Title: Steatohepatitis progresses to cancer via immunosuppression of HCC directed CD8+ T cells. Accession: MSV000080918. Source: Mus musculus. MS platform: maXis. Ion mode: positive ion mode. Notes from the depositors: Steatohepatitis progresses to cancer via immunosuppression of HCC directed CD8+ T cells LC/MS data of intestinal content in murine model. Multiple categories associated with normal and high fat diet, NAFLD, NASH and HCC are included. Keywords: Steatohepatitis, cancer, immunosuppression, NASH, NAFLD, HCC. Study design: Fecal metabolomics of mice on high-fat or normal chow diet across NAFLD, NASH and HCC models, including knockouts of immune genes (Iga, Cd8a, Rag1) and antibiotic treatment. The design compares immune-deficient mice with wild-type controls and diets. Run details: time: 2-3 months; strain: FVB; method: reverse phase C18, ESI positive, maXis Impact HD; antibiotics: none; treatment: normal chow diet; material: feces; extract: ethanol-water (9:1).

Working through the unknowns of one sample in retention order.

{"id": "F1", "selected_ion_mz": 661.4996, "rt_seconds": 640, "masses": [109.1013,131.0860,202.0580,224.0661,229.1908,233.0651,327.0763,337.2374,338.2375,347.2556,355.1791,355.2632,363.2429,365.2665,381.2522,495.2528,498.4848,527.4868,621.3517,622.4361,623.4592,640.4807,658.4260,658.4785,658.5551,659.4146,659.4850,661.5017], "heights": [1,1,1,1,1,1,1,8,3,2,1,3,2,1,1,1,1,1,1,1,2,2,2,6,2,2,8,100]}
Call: Small ions: 131.0860 C10H11+, 109.1013 C8H13+. No formula scored well. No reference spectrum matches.

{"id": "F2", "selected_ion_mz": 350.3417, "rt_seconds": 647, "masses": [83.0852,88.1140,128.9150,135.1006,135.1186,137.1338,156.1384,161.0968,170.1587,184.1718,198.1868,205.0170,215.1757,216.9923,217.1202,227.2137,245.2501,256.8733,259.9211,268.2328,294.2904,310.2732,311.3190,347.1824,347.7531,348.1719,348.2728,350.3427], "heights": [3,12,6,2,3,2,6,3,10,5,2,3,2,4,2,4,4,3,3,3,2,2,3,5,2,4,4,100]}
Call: The ion is C23H44NO+. This scan alone may not settle the call.

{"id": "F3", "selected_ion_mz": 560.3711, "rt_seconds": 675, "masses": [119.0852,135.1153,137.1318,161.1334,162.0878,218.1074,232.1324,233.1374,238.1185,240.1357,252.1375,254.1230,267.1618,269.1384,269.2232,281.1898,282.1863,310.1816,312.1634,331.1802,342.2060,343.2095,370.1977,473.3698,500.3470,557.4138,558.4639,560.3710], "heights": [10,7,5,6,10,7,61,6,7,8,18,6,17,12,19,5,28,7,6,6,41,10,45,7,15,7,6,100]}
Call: Small ions: 137.1318 C10H17+, 119.0852 C9H11+. No formula scored well. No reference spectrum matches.

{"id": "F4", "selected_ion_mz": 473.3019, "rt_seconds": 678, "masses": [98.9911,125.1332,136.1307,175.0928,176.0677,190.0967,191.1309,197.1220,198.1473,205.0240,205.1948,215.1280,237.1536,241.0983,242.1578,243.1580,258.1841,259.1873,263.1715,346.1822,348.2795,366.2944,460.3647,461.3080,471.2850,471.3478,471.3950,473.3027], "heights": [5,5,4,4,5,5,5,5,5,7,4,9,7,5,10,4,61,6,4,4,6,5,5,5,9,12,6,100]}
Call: Small ions: 125.1332 C9H17+. No formula scored well. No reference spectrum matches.

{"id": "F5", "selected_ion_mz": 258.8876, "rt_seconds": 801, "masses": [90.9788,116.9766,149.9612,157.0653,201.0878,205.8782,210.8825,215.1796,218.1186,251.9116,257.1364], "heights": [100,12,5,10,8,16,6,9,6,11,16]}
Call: Reads as inorganic or metal-containing ion. (p = 0.65)

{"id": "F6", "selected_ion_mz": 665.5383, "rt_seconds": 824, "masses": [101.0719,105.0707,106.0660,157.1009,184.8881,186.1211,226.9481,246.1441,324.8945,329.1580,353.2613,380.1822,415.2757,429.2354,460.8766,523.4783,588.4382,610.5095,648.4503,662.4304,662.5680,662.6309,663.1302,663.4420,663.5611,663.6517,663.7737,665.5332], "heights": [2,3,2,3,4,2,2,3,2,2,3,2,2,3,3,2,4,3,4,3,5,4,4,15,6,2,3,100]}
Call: Small ions: 157.1009 C12H13+. No formula scored well. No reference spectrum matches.

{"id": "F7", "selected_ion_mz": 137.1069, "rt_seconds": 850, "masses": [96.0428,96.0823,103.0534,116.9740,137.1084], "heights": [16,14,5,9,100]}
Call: Ion formula probably C8H13N2+.

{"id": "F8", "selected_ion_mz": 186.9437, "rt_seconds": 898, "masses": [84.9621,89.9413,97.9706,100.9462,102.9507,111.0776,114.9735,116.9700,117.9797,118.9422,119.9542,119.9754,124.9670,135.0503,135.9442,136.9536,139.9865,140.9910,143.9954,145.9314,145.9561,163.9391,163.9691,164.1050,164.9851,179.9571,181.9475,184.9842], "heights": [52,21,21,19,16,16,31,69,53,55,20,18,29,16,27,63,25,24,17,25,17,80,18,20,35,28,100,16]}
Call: Reads as inorganic or metal-containing ion. (p = 0.65)

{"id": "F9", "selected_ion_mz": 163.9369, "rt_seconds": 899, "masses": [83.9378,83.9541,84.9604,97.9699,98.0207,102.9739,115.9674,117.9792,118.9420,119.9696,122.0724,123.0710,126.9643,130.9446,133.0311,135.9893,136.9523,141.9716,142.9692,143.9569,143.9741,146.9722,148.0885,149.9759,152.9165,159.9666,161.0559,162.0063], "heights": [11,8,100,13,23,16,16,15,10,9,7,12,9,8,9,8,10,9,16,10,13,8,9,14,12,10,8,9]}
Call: Reads as inorganic or metal-containing ion. (p = 0.65)
